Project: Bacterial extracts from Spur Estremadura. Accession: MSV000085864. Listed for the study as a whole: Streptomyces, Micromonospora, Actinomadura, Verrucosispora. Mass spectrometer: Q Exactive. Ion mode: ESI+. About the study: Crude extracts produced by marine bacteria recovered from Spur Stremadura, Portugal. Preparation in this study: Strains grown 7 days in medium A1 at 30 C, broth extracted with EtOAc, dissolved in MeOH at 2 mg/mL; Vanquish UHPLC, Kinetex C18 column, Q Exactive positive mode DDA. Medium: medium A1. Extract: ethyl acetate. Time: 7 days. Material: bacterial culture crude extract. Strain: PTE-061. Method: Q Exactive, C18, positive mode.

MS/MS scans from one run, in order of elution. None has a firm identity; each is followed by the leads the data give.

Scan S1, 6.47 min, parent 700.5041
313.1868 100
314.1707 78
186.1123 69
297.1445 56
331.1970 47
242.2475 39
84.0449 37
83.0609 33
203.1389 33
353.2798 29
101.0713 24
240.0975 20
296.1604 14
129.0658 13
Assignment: Fragments with one fitting formula: 129.0658 C5H9N2O2+, 101.0713 C4H9N2O+, 84.0449 C4H6NO+, 83.0609 C4H7N2+. Often a marker: 84.0449 (glutamate or glutamine fragment); isomers are possible. No formula scored well. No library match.

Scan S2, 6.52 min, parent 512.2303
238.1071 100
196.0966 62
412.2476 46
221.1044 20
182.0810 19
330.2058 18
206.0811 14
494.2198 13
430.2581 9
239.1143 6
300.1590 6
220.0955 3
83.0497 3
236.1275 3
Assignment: Tentative composition C25H38NO8S+. This scan alone may not settle the call. Confidence 0.69.
Peaks:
- 182.0810: C9H12NO3+
- 196.0966: C10H14NO3+
- 206.0811: C11H12NO3+
- 221.1044: C12H15NO3+•
- 238.1071: C12H16NO4+
- 300.1590: C18H22NO3+
- 330.2058: C20H28NO3+ (loss of C5H10O5S)
- 412.2476: C25H34NO4+ (loss of H4O4S)
- 430.2581: C25H36NO5+ (loss of H2O3S)
- 494.2198: C25H36NO7S+ (loss of H2O)

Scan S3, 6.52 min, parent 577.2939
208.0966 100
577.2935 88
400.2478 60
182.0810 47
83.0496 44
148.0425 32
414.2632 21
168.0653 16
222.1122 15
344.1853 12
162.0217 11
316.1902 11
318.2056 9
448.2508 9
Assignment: Tentative composition C30H45N2O7S+. Confidence 0.83.
Peaks:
- 83.0496: C5H7O+
- 148.0425: C5H10NO2S+
- 162.0217: C5H8NO3S+
- 168.0653: C8H10NO3+
- 182.0810: C9H12NO3+
- 208.0966: C11H14NO3+
- 222.1122: C12H16NO3+
- 316.1902: C19H26NO3+
- 318.2056: C19H28NO3+
- 344.1853: C20H26NO4+
- 400.2478: C24H34NO4+ (loss of C6H11NO3S)
- 414.2632: C25H36NO4+ (loss of C5H9NO3S)
- 448.2508: C25H38NO4S+ (loss of C5H7NO3)
- 577.2935: C30H45N2O7S+ (precursor)

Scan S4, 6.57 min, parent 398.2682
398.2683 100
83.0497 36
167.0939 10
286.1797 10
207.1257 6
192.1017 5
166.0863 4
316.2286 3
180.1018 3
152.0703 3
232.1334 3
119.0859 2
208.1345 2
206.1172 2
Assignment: Formula candidates: C25H36NO3+ 0.78. The first would be C25H35NO3 as [M+H]+. Assuming C25H36NO3+: fragment formulas: 316.2286 C20H30NO2+, 286.1797 C18H24NO2+, 232.1334 C14H18NO2+, 206.1172 C12H16NO2+, 192.1017 C11H14NO2+, 180.1018 C10H14NO2+, 166.0863 C9H12NO2+, 152.0703 C8H10NO2+, 119.0859 C9H11+, 83.0497 C5H7O+. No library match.

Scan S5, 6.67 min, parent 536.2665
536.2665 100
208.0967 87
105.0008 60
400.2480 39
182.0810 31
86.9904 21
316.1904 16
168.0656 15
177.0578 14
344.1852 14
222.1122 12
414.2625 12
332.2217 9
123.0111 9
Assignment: Likely formula C28H41NO7S ([M+H]+, ion C28H42NO7S+). Confidence 0.78.
Peaks:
- 86.9904: C3H3OS+
- 105.0008: C3H5O2S+
- 123.0111: C3H7O3S+
- 168.0656: C8H10NO3+
- 177.0578: C7H13O3S+
- 182.0810: C9H12NO3+
- 208.0967: C11H14NO3+
- 222.1122: C12H16NO3+
- 316.1904: C19H26NO3+
- 332.2217: C20H30NO3+
- 344.1852: C20H26NO4+ (loss of C8H16O3S)
- 400.2480: C24H34NO4+ (loss of C4H8O3S)
- 414.2625: C25H36NO4+ (loss of C3H6O3S)
- 536.2665: C28H42NO7S+ (precursor)

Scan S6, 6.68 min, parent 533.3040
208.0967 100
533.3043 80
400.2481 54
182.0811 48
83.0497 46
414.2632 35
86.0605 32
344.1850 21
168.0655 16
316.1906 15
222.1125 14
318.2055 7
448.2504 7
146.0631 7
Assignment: Formula candidates: C29H45N2O5S+ 0.61. Assuming C29H45N2O5S+: assigned ions: 448.2504 C25H38NO4S+, 414.2632 C25H36NO4+, 400.2481 C24H34NO4+, 344.1850 C20H26NO4+, 318.2055 C19H28NO3+, 316.1906 C19H26NO3+, 222.1125 C12H16NO3+, 208.0967 C11H14NO3+, 182.0811 C9H12NO3+, 168.0655 C8H10NO3+, 146.0631 C6H12NOS+, 86.0605 C4H8NO+, 83.0497 C5H7O+. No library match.

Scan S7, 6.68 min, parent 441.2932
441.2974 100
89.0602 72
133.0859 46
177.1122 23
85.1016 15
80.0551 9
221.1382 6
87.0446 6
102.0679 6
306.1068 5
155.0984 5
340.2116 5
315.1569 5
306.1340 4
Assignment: Fragments with one fitting formula: 133.0859 C6H13O3+, 89.0602 C4H9O2+, 87.0446 C4H7O2+, 85.1016 C6H13+. Often a marker: 133.0859 (polyethylene glycol unit), 89.0602 (polyethylene glycol unit); isomers are possible. No formula scored well. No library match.

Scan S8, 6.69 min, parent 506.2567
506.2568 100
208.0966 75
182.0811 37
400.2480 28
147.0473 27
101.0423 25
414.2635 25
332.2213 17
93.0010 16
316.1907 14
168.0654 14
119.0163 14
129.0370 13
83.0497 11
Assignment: Formula candidates: C27H40NO6S+ 0.84. The first would be C27H39NO6S as [M+H]+. Assuming C27H40NO6S+: fragment formulas: 414.2635 C25H36NO4+, 400.2480 C24H34NO4+, 332.2213 C20H30NO3+, 316.1907 C19H26NO3+, 208.0966 C11H14NO3+, 182.0811 C9H12NO3+, 168.0654 C8H10NO3+, 147.0473 C6H11O2S+, 129.0370 C6H9OS+, 119.0163 C4H7O2S+, 101.0423 C5H9S+, 93.0010 C2H5O2S+, 83.0497 C5H7O+. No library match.

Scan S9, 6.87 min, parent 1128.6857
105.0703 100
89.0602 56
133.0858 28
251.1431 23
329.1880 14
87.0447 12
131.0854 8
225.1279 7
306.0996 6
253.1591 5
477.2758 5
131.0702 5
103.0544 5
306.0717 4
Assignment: Fragments with one fitting formula: 133.0858 C6H13O3+, 131.0854 C10H11+, 105.0703 C8H9+, 89.0602 C4H9O2+, 87.0447 C4H7O2+. Often a marker: 133.0858 (polyethylene glycol unit), 89.0602 (polyethylene glycol unit); isomers are possible. No formula scored well. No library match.

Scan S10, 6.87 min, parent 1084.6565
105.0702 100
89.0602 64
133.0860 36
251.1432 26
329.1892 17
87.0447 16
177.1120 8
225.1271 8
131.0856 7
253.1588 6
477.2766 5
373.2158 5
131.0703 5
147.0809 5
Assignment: Fragments with one fitting formula: 133.0860 C6H13O3+, 131.0856 C10H11+, 131.0703 C6H11O3+, 105.0702 C8H9+, 89.0602 C4H9O2+, 87.0447 C4H7O2+. Often a marker: 133.0860 (polyethylene glycol unit), 89.0602 (polyethylene glycol unit); isomers are possible. No formula scored well. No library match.

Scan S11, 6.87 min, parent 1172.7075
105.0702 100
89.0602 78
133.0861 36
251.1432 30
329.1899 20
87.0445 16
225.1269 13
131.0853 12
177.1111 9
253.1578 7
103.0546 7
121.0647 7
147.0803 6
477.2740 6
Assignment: Fragments with one fitting formula: 133.0861 C6H13O3+, 131.0853 C10H11+, 121.0647 C8H9O+, 105.0702 C8H9+, 103.0546 C8H7+, 89.0602 C4H9O2+, 87.0445 C4H7O2+. Often a marker: 133.0861 (polyethylene glycol unit), 89.0602 (polyethylene glycol unit); isomers are possible. No formula scored well. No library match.

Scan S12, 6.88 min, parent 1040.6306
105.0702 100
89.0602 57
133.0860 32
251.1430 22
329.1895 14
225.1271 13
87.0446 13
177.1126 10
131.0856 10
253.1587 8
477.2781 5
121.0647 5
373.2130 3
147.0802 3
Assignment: Fragments with one fitting formula: 133.0860 C6H13O3+, 131.0856 C10H11+, 105.0702 C8H9+, 89.0602 C4H9O2+, 87.0446 C4H7O2+. Often a marker: 133.0860 (polyethylene glycol unit), 89.0602 (polyethylene glycol unit); isomers are possible. No formula scored well. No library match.

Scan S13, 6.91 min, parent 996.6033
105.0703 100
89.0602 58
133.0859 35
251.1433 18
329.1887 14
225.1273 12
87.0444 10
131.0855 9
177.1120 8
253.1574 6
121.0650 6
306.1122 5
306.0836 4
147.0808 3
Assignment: Fragments with one fitting formula: 133.0859 C6H13O3+, 131.0855 C10H11+, 121.0650 C8H9O+, 105.0703 C8H9+, 89.0602 C4H9O2+, 87.0444 C4H7O2+. Often a marker: 133.0859 (polyethylene glycol unit), 89.0602 (polyethylene glycol unit); isomers are possible. No formula scored well. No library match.

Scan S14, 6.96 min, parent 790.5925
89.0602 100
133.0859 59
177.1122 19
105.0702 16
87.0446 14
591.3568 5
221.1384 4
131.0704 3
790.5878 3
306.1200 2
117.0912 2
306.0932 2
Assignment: Likely formula C39H80O14 ([M+NH4]+, ion C39H84NO14+). Confidence 0.75.
Peaks:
- 87.0446: C4H7O2+
- 89.0602: C4H9O2+
- 105.0702: C8H9+
- 133.0859: C6H13O3+
- 177.1122: C8H17O4+
- 221.1384: C10H21O5+
- 591.3568: C26H55O14+ (loss of C13H29N)
- 790.5878: C39H84NO14+ (precursor)
Possible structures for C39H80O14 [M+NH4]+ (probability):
- CCCCCCCCCCCCCOCCOCCOCCOCCOCCOCCOCCOCCOCCOCCOCCOCCOCCO, p=30%
- CCCCCCCCCCCC(C)OCCOCCOCCOCCOCCOCCOCCOCCOCCOCCOCCOCCOCCO (in silico), p=4%
- CC(C)CCCCCCCCCCOCCOCCOCCOCCOCCOCCOCCOCCOCCOCCOCCOCCOCCO, p=4%
- something else, p=62%

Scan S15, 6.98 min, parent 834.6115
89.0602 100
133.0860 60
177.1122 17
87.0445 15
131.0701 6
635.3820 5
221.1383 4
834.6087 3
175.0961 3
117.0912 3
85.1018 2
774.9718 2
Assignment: Tentatively CCCCCCCCCCCCCOCCOCCOCCOCCOCCOCCOCCOCCOCCOCCOCCOCCOCCOCCO or a related isomer (C41H84O15, [M+NH4]+). Confidence 0.51.
Peaks:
- 87.0445: C4H7O2+
- 89.0602: C4H9O2+
- 131.0701: C6H11O3+
- 133.0860: C6H13O3+
- 177.1122: C8H17O4+
- 221.1383: C10H21O5+
- 834.6087: C41H88NO15+ (precursor)
Possible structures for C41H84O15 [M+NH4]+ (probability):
- CCCCCCCCCCCCCOCCOCCOCCOCCOCCOCCOCCOCCOCCOCCOCCOCCOCCOCCO, p=37%
- CC(C)CCCCCCCCCCOCCOCCOCCOCCOCCOCCOCCOCCOCCOCCOCCOCCOCCOCCO, p=5%
- something else, p=58%

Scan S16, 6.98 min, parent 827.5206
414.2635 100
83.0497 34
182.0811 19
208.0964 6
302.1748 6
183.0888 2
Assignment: Tentative composition C50H71N2O8+. Confidence 0.89.
Peaks:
- 83.0497: C5H7O+
- 182.0811: C9H12NO3+
- 208.0964: C11H14NO3+
- 302.1748: C18H24NO3+
- 414.2635: C25H36NO4+

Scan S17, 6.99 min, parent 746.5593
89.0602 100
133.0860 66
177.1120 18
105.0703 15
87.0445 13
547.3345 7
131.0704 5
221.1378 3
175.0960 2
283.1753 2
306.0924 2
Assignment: Tentative composition C37H80NO13+. Confidence 0.66.
Peaks:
- 87.0445: C4H7O2+
- 89.0602: C4H9O2+
- 105.0703: C8H9+
- 131.0704: C6H11O3+
- 133.0860: C6H13O3+
- 177.1120: C8H17O4+
- 547.3345: C24H51O13+ (loss of C13H29N)
Possible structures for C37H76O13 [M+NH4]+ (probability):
- CCCCCCCCCCCCCOCCOCCOCCOCCOCCOCCOCCOCCOCCOCCOCCOCCO, p=16%
- CCCCCCCCCCCC(C)OCCOCCOCCOCCOCCOCCOCCOCCOCCOCCOCCOCCO (in silico), p=6%
- something else, p=78%

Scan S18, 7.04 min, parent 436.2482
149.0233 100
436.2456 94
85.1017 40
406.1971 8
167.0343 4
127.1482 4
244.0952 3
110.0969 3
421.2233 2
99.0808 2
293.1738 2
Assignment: Formula candidates: C27H34NO4+ 0.82. The first would be C27H33NO4 as [M+H]+. Assuming C27H34NO4+: main product ions: 167.0343 C8H7O4+, 149.0233 C8H5O3+, 85.1017 C6H13+. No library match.

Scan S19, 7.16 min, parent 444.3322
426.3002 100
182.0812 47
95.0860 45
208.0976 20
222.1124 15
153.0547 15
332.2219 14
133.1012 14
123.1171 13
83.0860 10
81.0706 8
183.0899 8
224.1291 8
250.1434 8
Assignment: Tentative composition C24H46NO6+. Confidence 0.51.
Peaks:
- 81.0706: C6H9+
- 83.0860: C6H11+
- 95.0860: C7H11+
- 123.1171: C9H15+
- 133.1012: C10H13+
- 153.0547: C8H9O3+
- 182.0812: C9H12NO3+
- 208.0976: C11H14NO3+
- 222.1124: C12H16NO3+
- 224.1291: C12H18NO3+

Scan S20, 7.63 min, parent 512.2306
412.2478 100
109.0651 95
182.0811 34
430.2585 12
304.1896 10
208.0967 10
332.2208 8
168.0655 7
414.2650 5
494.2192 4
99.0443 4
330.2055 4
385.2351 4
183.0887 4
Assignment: Formula candidates: C25H38NO8S+ 0.83. The first would be C25H37NO8S as [M+H]+. Assuming C25H38NO8S+: assigned ions: 430.2585 C25H36NO5+, 414.2650 C25H36NO4+, 412.2478 C25H34NO4+, 332.2208 C20H30NO3+, 208.0967 C11H14NO3+, 182.0811 C9H12NO3+, 168.0655 C8H10NO3+, 109.0651 C7H9O+. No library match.

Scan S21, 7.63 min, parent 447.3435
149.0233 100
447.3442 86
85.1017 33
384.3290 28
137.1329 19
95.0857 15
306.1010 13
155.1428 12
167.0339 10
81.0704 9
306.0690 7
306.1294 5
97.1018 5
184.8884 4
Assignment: Ion formula C26H48NaO4+; adduct and structure open. Another ion of the same compound would help confirm this.

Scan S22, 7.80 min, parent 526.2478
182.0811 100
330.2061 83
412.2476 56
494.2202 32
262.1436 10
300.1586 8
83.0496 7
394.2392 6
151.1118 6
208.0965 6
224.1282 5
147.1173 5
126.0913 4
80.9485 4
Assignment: Fragments with one fitting formula: 151.1118 C10H15O+, 83.0496 C5H7O+. Formula candidates: C26H40NO8S+ 0.46. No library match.

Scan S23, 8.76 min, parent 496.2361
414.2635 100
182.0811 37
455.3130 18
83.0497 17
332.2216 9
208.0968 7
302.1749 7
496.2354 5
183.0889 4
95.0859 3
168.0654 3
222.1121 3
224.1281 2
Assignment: Likely formula C25H37NO7S ([M+H]+, ion C25H38NO7S+). Confidence 0.83.
Peaks:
- 83.0497: C5H7O+
- 182.0811: C9H12NO3+
- 208.0968: C11H14NO3+
- 302.1749: C18H24NO3+ (loss of C7H14O4S)
- 332.2216: C20H30NO3+ (loss of C5H8O4S)
- 414.2635: C25H36NO4+ (loss of H2O3S)
- 496.2354: C25H38NO7S+ (precursor)

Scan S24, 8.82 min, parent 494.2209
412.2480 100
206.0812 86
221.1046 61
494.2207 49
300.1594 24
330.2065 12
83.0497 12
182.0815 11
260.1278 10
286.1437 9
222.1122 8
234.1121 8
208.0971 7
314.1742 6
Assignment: Formula candidates: C25H36NO7S+ 0.76. Assuming C25H36NO7S+: assigned ions: 412.2480 C25H34NO4+, 330.2065 C20H28NO3+, 314.1742 C19H24NO3+, 300.1594 C18H22NO3+, 286.1437 C17H20NO3+, 260.1278 C15H18NO3+, 234.1121 C13H16NO3+, 222.1122 C12H16NO3+, 208.0971 C11H14NO3+, 206.0812 C11H12NO3+, 182.0815 C9H12NO3+, 83.0497 C5H7O+. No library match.

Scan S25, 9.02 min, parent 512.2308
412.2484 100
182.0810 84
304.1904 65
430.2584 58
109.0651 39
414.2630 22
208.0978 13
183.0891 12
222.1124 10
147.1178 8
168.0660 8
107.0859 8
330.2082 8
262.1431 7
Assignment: Formula candidates: C25H38NO8S+ 0.76. Assuming C25H38NO8S+: fragment formulas: 430.2584 C25H36NO5+, 414.2630 C25H36NO4+, 412.2484 C25H34NO4+, 304.1904 C18H26NO3+, 262.1431 C15H20NO3+, 222.1124 C12H16NO3+, 208.0978 C11H14NO3+, 182.0810 C9H12NO3+, 168.0660 C8H10NO3+, 147.1178 C11H15+, 109.0651 C7H9O+, 107.0859 C8H11+. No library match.

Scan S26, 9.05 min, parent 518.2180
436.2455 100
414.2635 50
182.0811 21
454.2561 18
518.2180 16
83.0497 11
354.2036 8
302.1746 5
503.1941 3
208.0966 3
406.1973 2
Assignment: Likely formula C25H37NO7S ([M+Na]+, ion C25H37NNaO7S+). Confidence 0.83.
Peaks:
- 83.0497: C5H7O+
- 182.0811: C9H12NO3+
- 302.1746: C18H24NO3+
- 354.2036: C20H29NNaO3+ (loss of C5H8O4S)
- 436.2455: C25H35NNaO4+ (loss of H2O3S)
- 454.2561: C25H37NNaO5+ (loss of O2S)
- 518.2180: C25H37NNaO7S+ (precursor)

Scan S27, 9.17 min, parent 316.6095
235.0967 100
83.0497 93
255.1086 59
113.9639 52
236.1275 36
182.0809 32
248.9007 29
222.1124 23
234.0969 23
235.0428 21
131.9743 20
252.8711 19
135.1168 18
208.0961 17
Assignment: Fragments with one fitting formula: 83.0497 C5H7O+. No formula scored well. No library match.

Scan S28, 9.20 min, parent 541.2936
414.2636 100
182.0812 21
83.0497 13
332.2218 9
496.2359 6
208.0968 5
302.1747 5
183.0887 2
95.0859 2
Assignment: Formula candidates: C27H45N2O7S+ 0.65. Assuming C27H45N2O7S+: assigned ions: 496.2359 C25H38NO7S+, 414.2636 C25H36NO4+, 332.2218 C20H30NO3+, 302.1747 C18H24NO3+, 208.0968 C11H14NO3+, 182.0812 C9H12NO3+, 83.0497 C5H7O+. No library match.

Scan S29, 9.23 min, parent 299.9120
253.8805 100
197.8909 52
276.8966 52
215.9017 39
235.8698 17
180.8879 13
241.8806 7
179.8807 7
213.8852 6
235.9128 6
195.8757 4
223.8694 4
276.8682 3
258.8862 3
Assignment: Likely inorganic or metal-containing ion. Confidence 0.80.
